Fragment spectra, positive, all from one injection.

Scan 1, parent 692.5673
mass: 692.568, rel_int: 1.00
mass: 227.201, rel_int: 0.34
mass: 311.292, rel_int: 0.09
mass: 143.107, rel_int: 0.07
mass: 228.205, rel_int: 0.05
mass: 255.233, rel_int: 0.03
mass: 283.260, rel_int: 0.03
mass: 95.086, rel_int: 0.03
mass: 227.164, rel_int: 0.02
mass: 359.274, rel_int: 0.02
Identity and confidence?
By mass alone: 143.107 C8H15O2+, 95.086 C7H11+. Retention time: 470 s.

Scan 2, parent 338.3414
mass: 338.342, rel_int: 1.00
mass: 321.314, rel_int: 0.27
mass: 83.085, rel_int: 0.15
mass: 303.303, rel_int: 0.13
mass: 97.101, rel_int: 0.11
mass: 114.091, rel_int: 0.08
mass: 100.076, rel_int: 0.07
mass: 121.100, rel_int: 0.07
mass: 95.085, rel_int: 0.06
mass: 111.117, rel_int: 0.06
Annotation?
Tentatively the lipid FA 22:1 amide (C22H43NO, [M+H]+). Retention time: 451 s.
Peak formulas, by exact mass: 338.342: C22H44NO+ (precursor); 321.314: C22H41O+ (loss of NH3); 303.303: C22H39+ (loss of H2O + NH3); 114.091: C6H12NO+; 111.117: C8H15+; 100.076: C5H10NO+; 97.101: C7H13+; 95.085: C7H11+; 83.085: C6H11+

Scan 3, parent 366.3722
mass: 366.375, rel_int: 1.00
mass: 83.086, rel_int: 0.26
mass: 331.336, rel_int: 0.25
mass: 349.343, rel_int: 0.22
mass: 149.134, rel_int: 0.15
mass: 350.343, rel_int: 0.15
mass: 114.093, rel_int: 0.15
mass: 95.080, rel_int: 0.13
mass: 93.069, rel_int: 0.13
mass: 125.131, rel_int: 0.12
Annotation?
By mass alone: 83.086 C6H11+. Retention time: 495 s.

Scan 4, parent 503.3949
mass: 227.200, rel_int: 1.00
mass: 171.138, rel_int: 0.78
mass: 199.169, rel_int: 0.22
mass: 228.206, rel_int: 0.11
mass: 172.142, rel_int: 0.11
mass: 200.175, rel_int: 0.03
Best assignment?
Tentatively CCCCCCCCCCCC(=O)OCCOCCOCCOCCOC(=O)CCCCCCC or a related isomer (C28H54O7, [M+H]+). Retention time: 426 s.
Peak formulas, by exact mass: 227.200: C14H27O2+; 199.169: C12H23O2+; 171.138: C10H19O2+
Structure candidates for C28H54O7 [M+H]+, most likely first: CCCCCCCCCCCC(=O)OCCOCCOCCOCCOC(=O)CCCCCCC 0.67; none of these 0.33

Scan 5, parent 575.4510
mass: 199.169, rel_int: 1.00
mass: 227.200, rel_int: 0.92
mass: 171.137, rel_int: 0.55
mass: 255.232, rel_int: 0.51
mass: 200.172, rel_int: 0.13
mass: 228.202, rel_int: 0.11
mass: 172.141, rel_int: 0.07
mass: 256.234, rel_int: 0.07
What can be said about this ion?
[M+H]+ of C32H62O8; probably CCCCCCCCCCCC(=O)OCCOCCOCCOCCOCCOC(=O)CCCCCCCCC or a near isomer. Class: Glycerolipids. Retention time: 449 s.
Peak formulas, by exact mass: 255.232: C16H31O2+; 227.200: C14H27O2+; 199.169: C12H23O2+; 171.137: C10H19O2+
Structure candidates for C32H62O8 [M+H]+, most likely first: CCCCCCCCCCCC(=O)OCCOCCOCCOCCOCCOC(=O)CCCCCCCCC 0.71; none of these 0.29

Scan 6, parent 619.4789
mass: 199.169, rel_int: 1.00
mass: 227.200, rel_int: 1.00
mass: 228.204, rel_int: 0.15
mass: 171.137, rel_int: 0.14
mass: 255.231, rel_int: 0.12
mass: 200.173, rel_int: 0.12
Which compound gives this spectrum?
[M+H]+ of C34H66O9; probably CCCCCCCCCCCC(=O)OCCOCCOCCOCCOCCOCCOC(=O)CCCCCCCCC or a near isomer. Retention time: 439 s.
Peak formulas, by exact mass: 255.231: C16H31O2+; 227.200: C14H27O2+; 199.169: C12H23O2+; 171.137: C10H19O2+

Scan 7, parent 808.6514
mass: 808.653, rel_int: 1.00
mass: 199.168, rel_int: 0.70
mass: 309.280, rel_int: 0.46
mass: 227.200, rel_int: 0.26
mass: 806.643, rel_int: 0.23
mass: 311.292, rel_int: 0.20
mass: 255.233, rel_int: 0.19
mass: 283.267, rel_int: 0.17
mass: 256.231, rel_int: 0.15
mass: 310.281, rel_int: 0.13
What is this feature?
Unassigned. Retention time: 484 s.

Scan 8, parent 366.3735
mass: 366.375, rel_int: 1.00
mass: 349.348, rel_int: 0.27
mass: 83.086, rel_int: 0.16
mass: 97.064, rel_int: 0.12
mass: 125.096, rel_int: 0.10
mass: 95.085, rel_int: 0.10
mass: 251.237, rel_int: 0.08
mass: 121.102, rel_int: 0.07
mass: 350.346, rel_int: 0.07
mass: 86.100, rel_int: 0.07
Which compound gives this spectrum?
By mass alone: 125.096 C8H13O+, 95.085 C7H11+, 83.086 C6H11+. Retention time: 493 s.

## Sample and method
Organism: Homo sapiens
MS platform: maXis
Study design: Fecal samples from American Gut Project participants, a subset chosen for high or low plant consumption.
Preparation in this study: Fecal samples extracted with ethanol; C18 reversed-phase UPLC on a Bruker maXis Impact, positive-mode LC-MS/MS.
Material: feces
Extract: ethanol
Method: C18 RP-UPLC, Bruker maXis Impact, positive mode
Title: AGP high/low plant consumption subset
Accession: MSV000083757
